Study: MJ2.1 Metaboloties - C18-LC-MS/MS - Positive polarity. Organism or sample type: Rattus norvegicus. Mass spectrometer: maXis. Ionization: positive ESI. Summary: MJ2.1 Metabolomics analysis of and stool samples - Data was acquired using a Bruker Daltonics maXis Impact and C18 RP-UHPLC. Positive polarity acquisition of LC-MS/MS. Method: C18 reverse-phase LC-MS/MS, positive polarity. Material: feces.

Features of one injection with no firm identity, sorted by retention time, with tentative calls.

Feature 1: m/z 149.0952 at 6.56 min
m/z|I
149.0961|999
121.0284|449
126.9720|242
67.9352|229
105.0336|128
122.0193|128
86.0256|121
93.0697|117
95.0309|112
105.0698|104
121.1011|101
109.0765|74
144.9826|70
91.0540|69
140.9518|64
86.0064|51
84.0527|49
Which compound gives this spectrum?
Ion formula C10H13O+; adduct and structure open. A better scan would help confirm this.

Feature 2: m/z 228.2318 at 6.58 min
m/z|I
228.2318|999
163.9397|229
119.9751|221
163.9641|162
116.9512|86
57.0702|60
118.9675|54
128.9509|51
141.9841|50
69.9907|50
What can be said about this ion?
Reads as inorganic or metal-containing ion.

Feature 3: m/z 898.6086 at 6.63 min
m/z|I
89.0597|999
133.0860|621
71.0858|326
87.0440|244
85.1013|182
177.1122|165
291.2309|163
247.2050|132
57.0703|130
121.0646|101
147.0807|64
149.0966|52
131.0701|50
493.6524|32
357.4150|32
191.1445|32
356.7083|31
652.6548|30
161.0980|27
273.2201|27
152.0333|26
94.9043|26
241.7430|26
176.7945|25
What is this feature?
[M+NH4]+ of C45H84O16; a weak lead is CCCCCCCCCc1ccc(OCCOCCOCCOCCOCCOCCOCCOCCOCCOCCOCCOCCOCCOCCOCCO)cc1 or something close to it. Likely class: Phenol ethers.
Assigned peaks: 57.0703 C4H9+; 71.0858 C5H11+; 85.1013 C6H13+; 87.0440 C4H7O2+; 89.0597 C4H9O2+; 121.0646 C8H9O+; 131.0701 C6H11O3+; 133.0860 C6H13O3+; 147.0807 C10H11O+; 149.0966 C10H13O+; 177.1122 C8H17O4+; 247.2050 C17H27O+; 291.2309 C19H31O2+
Ranked candidates for C45H84O16 [M+NH4]+: CCCCCCCCCc1ccc(OCCOCCOCCOCCOCCOCCOCCOCCOCCOCCOCCOCCOCCOCCOCCO)cc1 (38%); CCCCCCCCCc1ccccc1OCCOCCOCCOCCOCCOCCOCCOCCOCCOCCOCCOCCOCCOCCOCCO (6%); CCC(C)CCC(CC)c1ccc(OCCOCCOCCOCCOCCOCCOCCOCCOCCOCCOCCOCCOCCOCCOCCO)cc1 (4%); CCCCCCC(C)(C)c1ccc(OCCOCCOCCOCCOCCOCCOCCOCCOCCOCCOCCOCCOCCOCCOCCO)cc1 (4%); CCCCCC(C)(CC)c1ccc(OCCOCCOCCOCCOCCOCCOCCOCCOCCOCCOCCOCCOCCOCCOCCO)cc1 (3%); not listed (45%)

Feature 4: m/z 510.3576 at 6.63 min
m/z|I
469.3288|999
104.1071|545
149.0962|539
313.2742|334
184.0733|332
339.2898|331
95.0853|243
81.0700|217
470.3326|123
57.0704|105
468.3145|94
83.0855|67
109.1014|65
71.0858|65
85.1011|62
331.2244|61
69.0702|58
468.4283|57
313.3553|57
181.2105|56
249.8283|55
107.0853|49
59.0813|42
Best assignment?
Fragments with one fitting formula: 149.0962 C10H13O+, 109.1014 C8H13+, 104.1071 C5H14NO+, 95.0853 C7H11+, 85.1011 C6H13+, 83.0855 C6H11+, 81.0700 C6H9+, 71.0858 C5H11+, 69.0702 C5H9+, 57.0704 C4H9+. Often a marker: 104.1071 (choline); isomers are possible.

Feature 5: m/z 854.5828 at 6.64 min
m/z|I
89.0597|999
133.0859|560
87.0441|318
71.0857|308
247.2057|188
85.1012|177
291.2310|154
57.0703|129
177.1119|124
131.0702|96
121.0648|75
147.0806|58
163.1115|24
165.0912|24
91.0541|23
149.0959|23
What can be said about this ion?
[M+NH4]+ of C43H80O15; a weak lead is CCCCCCCCCc1ccc(OCCOCCOCCOCCOCCOCCOCCOCCOCCOCCOCCOCCOCCOCCO)cc1 or something close to it. Likely class: Phenol ethers.
Assigned peaks: 57.0703 C4H9+; 71.0857 C5H11+; 85.1012 C6H13+; 87.0441 C4H7O2+; 89.0597 C4H9O2+; 121.0648 C8H9O+; 131.0702 C6H11O3+; 133.0859 C6H13O3+; 147.0806 C10H11O+; 177.1119 C8H17O4+; 247.2057 C17H27O+; 291.2310 C19H31O2+
Ranked candidates for C43H80O15 [M+NH4]+: CCCCCCCCCc1ccc(OCCOCCOCCOCCOCCOCCOCCOCCOCCOCCOCCOCCOCCOCCO)cc1 (33%); CCC(C)CCC(CC)c1ccc(OCCOCCOCCOCCOCCOCCOCCOCCOCCOCCOCCOCCOCCOCCO)cc1 (6%); CCCCCCC(C)(C)c1ccc(OCCOCCOCCOCCOCCOCCOCCOCCOCCOCCOCCOCCOCCOCCO)cc1 (4%); not listed (57%)

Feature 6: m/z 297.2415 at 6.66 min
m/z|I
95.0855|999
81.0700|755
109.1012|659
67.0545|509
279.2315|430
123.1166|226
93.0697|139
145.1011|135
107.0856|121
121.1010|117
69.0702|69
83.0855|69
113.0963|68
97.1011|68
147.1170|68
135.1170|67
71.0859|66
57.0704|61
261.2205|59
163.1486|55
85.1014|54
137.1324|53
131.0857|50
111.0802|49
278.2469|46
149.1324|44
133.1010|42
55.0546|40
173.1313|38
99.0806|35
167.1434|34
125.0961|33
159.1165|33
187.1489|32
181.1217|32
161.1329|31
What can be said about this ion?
Tentatively the lipid FA 18:1;O2 (C18H34O4, [M+H-H2O]+).
Assigned peaks: 57.0704 C4H9+; 67.0545 C5H7+; 69.0702 C5H9+; 71.0859 C5H11+; 81.0700 C6H9+; 83.0855 C6H11+; 85.1014 C6H13+; 93.0697 C7H9+; 95.0855 C7H11+; 97.1011 C7H13+; 107.0856 C8H11+ (C10H22O3 lost); 109.1012 C8H13+ (C10H20O3 lost); 111.0802 C7H11O+ (C11H22O2 lost); 113.0963 C7H13O+ (C11H20O2 lost); 121.1010 C9H13+ (C9H20O3 lost); 123.1166 C9H15+ (C9H18O3 lost); 131.0857 C10H11+ (C8H22O3 lost); 133.1010 C10H13+ (C8H20O3 lost); 135.1170 C10H15+ (C8H18O3 lost); 137.1324 C10H17+ (C8H16O3 lost); 145.1011 C11H13+ (C7H20O3 lost); 147.1170 C11H15+ (C7H18O3 lost); 149.1324 C11H17+ (C7H16O3 lost); 163.1486 C12H19+ (C6H14O3 lost); 261.2205 C18H29O+ (2 H2O lost); 279.2315 C18H31O2+ (H2O lost)

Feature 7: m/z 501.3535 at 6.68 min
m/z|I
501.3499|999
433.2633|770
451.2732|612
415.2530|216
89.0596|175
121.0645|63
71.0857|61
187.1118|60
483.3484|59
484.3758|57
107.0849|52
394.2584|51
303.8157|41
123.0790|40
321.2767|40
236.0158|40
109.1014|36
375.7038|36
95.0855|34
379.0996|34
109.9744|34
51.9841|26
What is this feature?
Fragments with one fitting formula: 121.0645 C8H9O+, 107.0849 C8H11+, 89.0596 C4H9O2+, 71.0857 C5H11+. Often a marker: 89.0596 (polyethylene glycol unit); isomers are possible.

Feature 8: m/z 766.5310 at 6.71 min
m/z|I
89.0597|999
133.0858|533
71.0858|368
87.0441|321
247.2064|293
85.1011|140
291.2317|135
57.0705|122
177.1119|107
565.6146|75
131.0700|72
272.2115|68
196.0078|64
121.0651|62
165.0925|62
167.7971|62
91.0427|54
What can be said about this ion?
[M+NH4]+ of C39H72O13; a weak lead is CCCCCCCCCc1ccc(OCCOCCOCCOCCOCCOCCOCCOCCOCCOCCOCCOCCO)cc1 or something close to it. Likely class: Phenol ethers.
Assigned peaks: 57.0705 C4H9+; 71.0858 C5H11+; 85.1011 C6H13+; 87.0441 C4H7O2+; 89.0597 C4H9O2+; 121.0651 C8H9O+; 131.0700 C6H11O3+; 133.0858 C6H13O3+; 177.1119 C8H17O4+; 196.0078 C4H6NO8+; 247.2064 C17H27O+; 291.2317 C19H31O2+
Ranked candidates for C39H72O13 [M+NH4]+: CCCCCCCCCc1ccc(OCCOCCOCCOCCOCCOCCOCCOCCOCCOCCOCCOCCO)cc1 (34%); CCCCCCC(C)(C)c1ccc(OCCOCCOCCOCCOCCOCCOCCOCCOCCOCCOCCOCCO)cc1 (10%); CCC(C)CCC(CC)c1ccc(OCCOCCOCCOCCOCCOCCOCCOCCOCCOCCOCCOCCO)cc1 (6%); CCCCC(CCCC)c1ccc(OCCOCCOCCOCCOCCOCCOCCOCCOCCOCCOCCOCCO)cc1 (3%); not listed (47%)

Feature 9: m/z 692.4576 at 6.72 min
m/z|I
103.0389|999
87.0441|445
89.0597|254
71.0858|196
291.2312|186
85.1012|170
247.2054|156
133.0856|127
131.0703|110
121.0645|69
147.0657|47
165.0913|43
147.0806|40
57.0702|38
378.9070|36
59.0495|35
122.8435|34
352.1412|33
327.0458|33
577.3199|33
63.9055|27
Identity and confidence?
[M+NH4]+ of C35H62O12; a weak lead is CCCCCCCCCc1ccc(OCCOCCOCCOCCOCCOCCOCCOCCOCCOCC(=O)O)cc1 or something close to it.
Assigned peaks: 71.0858 C5H11+; 85.1012 C6H13+; 87.0441 C4H7O2+; 89.0597 C4H9O2+; 103.0389 C4H7O3+; 121.0645 C8H9O+; 131.0703 C6H11O3+; 133.0856 C6H13O3+; 147.0657 C6H11O4+; 147.0806 C10H11O+; 165.0913 C10H13O2+; 247.2054 C17H27O+; 291.2312 C19H31O2+
Ranked candidates for C35H62O12 [M+NH4]+: CCCCCCCCCc1ccc(OCCOCCOCCOCCOCCOCCOCCOCCOCCOCC(=O)O)cc1 (42%); CCC(C)CCC(CC)c1ccc(OCCOCCOCCOCCOCCOCCOCCOCCOCCOCC(=O)O)cc1 (6%); not listed (52%)

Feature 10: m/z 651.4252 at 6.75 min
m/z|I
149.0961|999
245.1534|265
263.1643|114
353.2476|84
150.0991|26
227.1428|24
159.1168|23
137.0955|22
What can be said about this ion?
Tentative formulas, best first: C40H59O7+ (score 0.72, explains 85%). Top candidate: [M+H]+ of C40H58O7. If C40H59O7+: fragments: 353.2476 C24H33O2+, 263.1643 C16H23O3+, 245.1534 C16H21O2+, 149.0961 C10H13O+.

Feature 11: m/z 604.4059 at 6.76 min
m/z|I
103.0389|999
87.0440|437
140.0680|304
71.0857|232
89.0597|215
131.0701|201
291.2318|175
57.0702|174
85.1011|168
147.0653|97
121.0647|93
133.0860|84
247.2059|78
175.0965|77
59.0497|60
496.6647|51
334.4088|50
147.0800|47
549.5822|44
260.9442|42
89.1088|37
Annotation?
[M+NH4]+ of C31H54O10; best candidate, uncertain: CCCCCCCCCc1ccc(OCCOCCOCCOCCOCCOCCOCCOCC(=O)O)cc1. Likely class: Phenol ethers.
Assigned peaks: 57.0702 C4H9+; 59.0497 C3H7O+; 71.0857 C5H11+; 85.1011 C6H13+; 87.0440 C4H7O2+; 89.0597 C4H9O2+; 103.0389 C4H7O3+; 121.0647 C8H9O+; 131.0701 C6H11O3+; 133.0860 C6H13O3+; 147.0653 C6H11O4+; 147.0800 C10H11O+; 175.0965 C8H15O4+; 247.2059 C17H27O+; 291.2318 C19H31O2+
Ranked candidates for C31H54O10 [M+NH4]+: CCCCCCCCCc1ccc(OCCOCCOCCOCCOCCOCCOCCOCC(=O)O)cc1 (50%); CCC(C)CCC(CC)c1ccc(OCCOCCOCCOCCOCCOCCOCCOCC(=O)O)cc1 (7%); not listed (43%)

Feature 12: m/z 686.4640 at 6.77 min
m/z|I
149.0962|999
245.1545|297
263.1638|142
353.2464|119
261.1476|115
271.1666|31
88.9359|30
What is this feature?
Ion formula probably C40H64NO8+.
Assigned peaks: 149.0962 C10H13O+; 261.1476 C16H21O3+; 263.1638 C16H23O3+; 353.2464 C24H33O2+

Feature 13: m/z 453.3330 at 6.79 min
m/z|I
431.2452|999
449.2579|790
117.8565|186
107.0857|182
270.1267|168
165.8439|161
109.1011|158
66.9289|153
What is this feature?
Fragments with one fitting formula: 109.1011 C8H13+, 107.0857 C8H11+.

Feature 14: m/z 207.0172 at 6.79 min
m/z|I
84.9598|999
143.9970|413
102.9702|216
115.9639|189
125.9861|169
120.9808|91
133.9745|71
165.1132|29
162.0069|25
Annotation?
Reads as inorganic or metal-containing ion.

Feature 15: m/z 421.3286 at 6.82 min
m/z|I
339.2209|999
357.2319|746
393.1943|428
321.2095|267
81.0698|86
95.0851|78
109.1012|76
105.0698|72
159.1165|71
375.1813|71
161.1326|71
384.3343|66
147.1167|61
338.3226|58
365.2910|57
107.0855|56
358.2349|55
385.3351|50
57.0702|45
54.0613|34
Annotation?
Fragments with one fitting formula: 161.1326 C12H17+, 159.1165 C12H15+, 147.1167 C11H15+, 109.1012 C8H13+, 107.0855 C8H11+, 105.0698 C8H9+, 95.0851 C7H11+, 81.0698 C6H9+.

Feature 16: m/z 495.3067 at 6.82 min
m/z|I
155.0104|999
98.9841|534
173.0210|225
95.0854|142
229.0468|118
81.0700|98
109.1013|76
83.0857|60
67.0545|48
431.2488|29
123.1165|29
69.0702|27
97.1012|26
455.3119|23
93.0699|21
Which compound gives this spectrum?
Ion C24H48O8P+, likely [M+H]+ of C24H47O8P; structure open. Likely class: Glycerophospholipids.
Assigned peaks: 67.0545 C5H7+; 81.0700 C6H9+; 83.0857 C6H11+; 95.0854 C7H11+; 98.9841 H4O4P+; 109.1013 C8H13+; 155.0104 C3H8O5P+; 173.0210 C3H10O6P+; 229.0468 C6H14O7P+
